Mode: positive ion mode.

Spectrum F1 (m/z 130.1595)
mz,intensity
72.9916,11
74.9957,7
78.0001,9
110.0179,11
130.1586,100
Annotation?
Tentative composition C8H20N+. Retention time: 103 s.

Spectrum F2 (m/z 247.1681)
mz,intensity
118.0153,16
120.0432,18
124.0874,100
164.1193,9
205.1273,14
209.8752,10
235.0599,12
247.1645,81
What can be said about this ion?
Tentative composition C12H19N6+. This scan alone may not settle the call. Retention time: 300 s.

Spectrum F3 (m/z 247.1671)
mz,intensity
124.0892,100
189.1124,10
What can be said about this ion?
Tentative composition C16H23O2+. This scan alone may not settle the call. Retention time: 325 s.

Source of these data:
Organism or sample type: Rosmarinus officinalis
Instrument: Maxis II qTOF
Study design: 3D molecular cartography of a rosemary plant, mapping metabolite distribution across plant zones and organs (leaf, stem, flower). Samples were taken from numbered zones of one plant, with solvent blanks included.
Method: Maxis II qTOF
Material: stem
Setting: plant zone 3
Dataset: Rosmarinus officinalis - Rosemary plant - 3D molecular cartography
Tags: Rosmary, 3d molecular cartography
Repository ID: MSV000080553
